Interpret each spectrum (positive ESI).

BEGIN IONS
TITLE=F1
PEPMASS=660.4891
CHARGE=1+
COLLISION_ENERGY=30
57.0707 18 C4H9+
71.0862 22 C5H11+
73.0655 9 C4H9O+
83.0861 5 C6H11+
85.1016 28 C6H13+
87.0445 8 C4H7O2+
89.0601 100 C4H9O2+
90.0634 3
99.1172 4
107.0705 5 C4H11O3+
117.0911 7 C6H13O2+
131.0701 3
133.0858 40 C6H13O3+
141.1633 3
177.1119 7 C8H17O4+
185.1896 4
END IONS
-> [M+NH4]+ of C32H66O12; a weak lead is CCCCCCCCCCOCCOCCOCCOCCOCCOCCOCCOCCOCCOCCOCCO or something close to it. Likely class: Organooxygen compounds. It comes off at 395 s.
Candidates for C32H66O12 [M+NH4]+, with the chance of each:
  CCCCCCCCCCOCCOCCOCCOCCOCCOCCOCCOCCOCCOCCOCCO 0.61
  other 0.39

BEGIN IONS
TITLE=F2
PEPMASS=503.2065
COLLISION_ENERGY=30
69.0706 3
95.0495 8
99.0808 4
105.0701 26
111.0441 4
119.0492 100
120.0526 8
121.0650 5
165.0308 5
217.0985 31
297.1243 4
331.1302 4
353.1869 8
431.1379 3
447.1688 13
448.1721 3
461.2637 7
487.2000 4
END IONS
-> Small ions: 121.0650 C8H9O+, 105.0701 C8H9+, 95.0495 C6H7O+. The spectrum may be mixed. It comes off at 402 s.

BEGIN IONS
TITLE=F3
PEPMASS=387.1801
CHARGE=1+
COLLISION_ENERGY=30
105.0701 100 C8H9+
106.0734 9
119.0492 17 C8H7O+
120.0526 4
121.0649 4 C8H9O+
175.0152 4
331.1299 8
END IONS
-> [M+H]+ of C22H26O6; a weak lead is Cc1ccc(C2OC3COC(c4ccc(C)cc4)OC3C(C(O)CO)O2)cc1 or something close to it. It comes off at 398 s.
Candidates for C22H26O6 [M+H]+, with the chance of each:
  Cc1ccc(C2OC3COC(c4ccc(C)cc4)OC3C(C(O)CO)O2)cc1 0.31
  Cc1ccc(C2OCC(C3OC(c4ccc(C)cc4)OC3C(O)CO)O2)cc1 0.05
  Cc1ccc(C2OCC(C(O)C(O)C3COC(c4ccc(C)cc4)O3)O2)cc1 0.04
  other 0.60

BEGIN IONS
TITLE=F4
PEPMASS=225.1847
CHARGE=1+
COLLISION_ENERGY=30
57.0707 77 C4H9+
69.0706 54 C5H9+
71.0862 64 C5H11+
81.0704 40 C6H9+
83.0860 52 C6H11+
85.0652 37 C5H9O+
85.1016 53 C6H13+
93.0703 39 C7H9+
95.0859 91 C7H11+
97.1015 38 C7H13+
99.0807 67 C6H11O+
109.1013 97 C8H13+
113.0962 47 C7H13O+
121.0648 36 C8H9O+
121.1012 29 C9H13+
123.0804 48 C8H11O+
123.1168 61
137.0959 64 C9H13O+ (loss of C5H12O)
165.0544 100
179.1791 31 C13H23+ (loss of CH2O2)
207.1739 44 C14H23O+ (loss of H2O)
225.1845 56 C14H25O2+ precursor
END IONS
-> The ion is C14H25O2+. The spectrum may be mixed. It comes off at 402 s.

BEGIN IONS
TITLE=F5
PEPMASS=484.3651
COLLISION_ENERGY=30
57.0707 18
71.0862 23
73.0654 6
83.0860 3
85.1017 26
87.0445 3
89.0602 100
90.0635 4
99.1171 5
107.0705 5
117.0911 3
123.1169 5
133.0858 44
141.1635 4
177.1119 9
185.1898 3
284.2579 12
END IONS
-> Small ions: 133.0858 C6H13O3+, 99.1171 C7H15+, 89.0602 C4H9O2+, 85.1017 C6H13+, 73.0654 C4H9O+, 71.0862 C5H11+. Possible markers: 133.0858 (polyethylene glycol unit), 89.0602 (polyethylene glycol unit). The spectrum may be mixed. It comes off at 398 s.

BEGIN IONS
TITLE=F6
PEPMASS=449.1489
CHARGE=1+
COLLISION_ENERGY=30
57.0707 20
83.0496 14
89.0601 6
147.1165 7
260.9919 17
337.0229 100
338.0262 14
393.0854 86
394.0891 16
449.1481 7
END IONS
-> Best ion formula, uncertain: C19H31O8P2+. It comes off at 398 s.

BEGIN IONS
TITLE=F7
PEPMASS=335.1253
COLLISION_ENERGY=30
57.0707 24 C4H9+
69.0706 5 C5H9+
71.0862 26 C5H11+
73.0654 5 C4H9O+
83.0496 11 C5H7O+
83.0860 6 C6H11+
85.1017 28 C6H13+
89.0602 100
90.0634 5
95.0858 5 C7H11+
107.0704 6 C4H11O3+
109.1013 9 C8H13+
119.0493 13 C8H7O+
119.0857 5 C9H11+
121.1016 4 C9H13+
123.1167 6
133.0858 24
195.1223 6
251.1764 6
335.1253 15 C19H20NaO4+ precursor
END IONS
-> Likely Benzyl butyl phthalate, CCCCOC(=O)c1ccccc1C(=O)OCc1ccccc1 or a close isomer (C19H20O4, [M+Na]+). Likely class: Benzene and substituted derivatives. Another ion of the same compound would help confirm this. The spectrum may be mixed. It comes off at 397 s.

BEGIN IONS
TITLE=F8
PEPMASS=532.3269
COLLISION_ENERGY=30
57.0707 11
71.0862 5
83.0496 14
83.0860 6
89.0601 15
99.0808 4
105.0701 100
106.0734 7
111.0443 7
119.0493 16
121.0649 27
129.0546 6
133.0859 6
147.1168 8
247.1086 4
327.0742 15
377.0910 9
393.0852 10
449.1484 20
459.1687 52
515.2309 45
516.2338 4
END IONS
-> Small ions: 147.1168 C11H15+, 133.0859 C6H13O3+, 129.0546 C6H9O3+, 121.0649 C8H9O+, 111.0443 C6H7O2+, 105.0701 C8H9+, 89.0601 C4H9O2+, 83.0860 C6H11+, 83.0496 C5H7O+, 71.0862 C5H11+. It comes off at 394 s.

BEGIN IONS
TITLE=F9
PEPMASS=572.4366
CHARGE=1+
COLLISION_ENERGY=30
57.0707 20 C4H9+
71.0862 25 C5H11+
73.0654 9 C4H9O+
85.1017 26 C6H13+
87.0445 5 C4H7O2+
89.0602 100 C4H9O2+
90.0635 4
99.1172 5 C7H15+
107.0704 5 C4H11O3+
117.0911 5 C6H13O2+
133.0858 44 C6H13O3+
141.1636 5 C10H21+
177.1119 8 C8H17O4+
185.1897 3
END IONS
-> [M+NH4]+ of C28H58O10; a weak lead is CCCCCCCCCCOCCOCCOCCOCCOCCOCCOCCOCCOCCO or something close to it. Likely class: Organooxygen compounds. It comes off at 396 s.
Candidates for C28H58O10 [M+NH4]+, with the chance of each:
  CCCCCCCCCCOCCOCCOCCOCCOCCOCCOCCOCCOCCO 0.54
  CC(C)CCCCCCCOCCOCCOCCOCCOCCOCCOCCOCCOCCO 0.04
  other 0.42

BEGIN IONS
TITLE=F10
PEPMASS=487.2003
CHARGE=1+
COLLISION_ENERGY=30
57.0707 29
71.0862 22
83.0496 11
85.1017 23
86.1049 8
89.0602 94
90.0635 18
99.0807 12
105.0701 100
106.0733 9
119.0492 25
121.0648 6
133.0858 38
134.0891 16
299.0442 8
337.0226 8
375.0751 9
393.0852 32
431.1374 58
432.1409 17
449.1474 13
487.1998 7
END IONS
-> Small ions: 133.0858 C6H13O3+, 121.0648 C8H9O+, 105.0701 C8H9+, 99.0807 C6H11O+, 89.0602 C4H9O2+, 85.1017 C6H13+, 83.0496 C5H7O+, 71.0862 C5H11+. Possible markers: 133.0858 (polyethylene glycol unit), 89.0602 (polyethylene glycol unit). It comes off at 395 s.

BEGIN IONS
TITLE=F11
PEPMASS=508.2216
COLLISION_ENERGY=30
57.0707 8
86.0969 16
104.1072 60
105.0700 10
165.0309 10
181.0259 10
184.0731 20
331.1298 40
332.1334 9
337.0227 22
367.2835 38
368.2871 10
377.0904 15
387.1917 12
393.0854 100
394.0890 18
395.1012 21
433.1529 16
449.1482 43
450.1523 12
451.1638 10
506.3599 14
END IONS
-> Mass differences fit C3H9N to 449.1482. Small ions: 105.0700 C8H9+, 104.1072 C5H14NO+, 86.0969 C5H12N+. Possible markers: 104.1072 (choline). It comes off at 401 s.

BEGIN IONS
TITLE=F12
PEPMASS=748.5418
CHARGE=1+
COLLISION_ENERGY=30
57.0707 17 C4H9+
71.0861 21 C5H11+
73.0655 5 C4H9O+
83.0861 3
85.1017 17 C6H13+
87.0446 13 C4H7O2+
89.0601 100 C4H9O2+
117.0911 6 C6H13O2+
133.0857 33 C6H13O3+
177.1121 4
474.5101 3
END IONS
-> [M+NH4]+ of C36H74O14; a weak lead is CCCCCCCCCCOCCOCCOCCOCCOCCOCCOCCOCCOCCOCCOCCOCCOCCO or something close to it. Likely class: Organooxygen compounds. It comes off at 396 s.
Candidates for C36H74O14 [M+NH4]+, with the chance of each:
  CCCCCCCCCCOCCOCCOCCOCCOCCOCCOCCOCCOCCOCCOCCOCCOCCO 0.60
  other 0.40

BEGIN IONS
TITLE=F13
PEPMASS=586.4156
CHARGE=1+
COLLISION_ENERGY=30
57.0707 12 C4H9+
59.0499 8 C3H7O+
71.0862 36 C5H11+
81.0704 7 C6H9+
85.1017 26 C6H13+
87.0445 36 C4H7O2+
89.0602 100 C4H9O2+
97.0650 9 C6H9O+
103.0391 71 C4H7O3+
103.0757 19 C5H11O2+
105.0701 41 C8H9+
109.1014 9 C8H13+
117.0913 6 C6H13O2+
119.0491 29 C8H7O+
123.1168 19
131.0701 11 C6H11O3+
133.0858 53 C6H13O3+
137.0958 6 C9H13O+
155.1064 6 C9H15O2+
177.1119 9 C8H17O4+
191.0911 12 C8H15O5+
338.8219 6
END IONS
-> [M+NH4]+ of C28H56O11; a weak lead is CCCCCCCCCCOCCOCCOCCOCCOCCOCCOCCOCCOCC(=O)O or something close to it. Likely class: Carboxylic acids and derivatives. It comes off at 396 s.
Candidates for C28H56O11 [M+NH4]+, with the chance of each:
  CCCCCCCCCCOCCOCCOCCOCCOCCOCCOCCOCCOCC(=O)O 0.63
  other 0.37

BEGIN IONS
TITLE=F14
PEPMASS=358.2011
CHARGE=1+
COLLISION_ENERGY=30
57.0707 11 C4H9+
69.0706 13 C5H9+
89.0600 12
91.0547 100 C7H7+
95.0859 15 C7H11+
97.0652 9 C6H9O+
104.0709 9
105.0699 11 C8H9+
109.1013 37 C8H13+
111.1170 9 C8H15+
119.0493 68 C8H7O+
123.0805 9 C8H11O+
123.1167 15
133.0157 9
135.1167 8 C10H15+
149.0232 60 C8H5O3+
151.1483 11 C11H19+
175.1115 17 C12H15O+
177.0883 11
195.1379 9 C12H19O2+
245.0936 8
301.1193 10
END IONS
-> Ion C21H28NO4+, likely [M+NH4]+ of C21H24O4; structure open. It comes off at 396 s.
Candidates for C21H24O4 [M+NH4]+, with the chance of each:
  Bisphenol A diglycidyl ether, CC(C)(c1ccc(OCC2CO2)cc1)c1ccc(OCC2CO2)cc1 0.46
  other 0.54

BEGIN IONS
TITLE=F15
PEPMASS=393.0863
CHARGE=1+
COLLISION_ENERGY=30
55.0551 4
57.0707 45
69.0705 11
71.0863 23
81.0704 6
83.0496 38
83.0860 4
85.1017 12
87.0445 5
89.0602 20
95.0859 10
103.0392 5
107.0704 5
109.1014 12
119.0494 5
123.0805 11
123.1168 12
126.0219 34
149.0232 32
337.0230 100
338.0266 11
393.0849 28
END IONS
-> Small ions: 123.0805 C8H11O+, 109.1014 C8H13+, 107.0704 C4H11O3+, 103.0392 C4H7O3+, 95.0859 C7H11+, 89.0602 C4H9O2+, 85.1017 C6H13+, 83.0496 C5H7O+, 81.0704 C6H9+, 71.0863 C5H11+, 69.0705 C5H9+. Possible markers: 89.0602 (polyethylene glycol unit). It comes off at 397 s.

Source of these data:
Species: Cricetulus griseus
Instrument: Thermo Q Exactive Orbitrap
This injection: extract: acidified chloroform/methanol (1:2); material: Golgi membrane from CHO cells; chromatography: Reversed phase; ACQUITY BEH C8 column (2.1 × 100 mm, 1.7 µm); Golgi membrane sample
Data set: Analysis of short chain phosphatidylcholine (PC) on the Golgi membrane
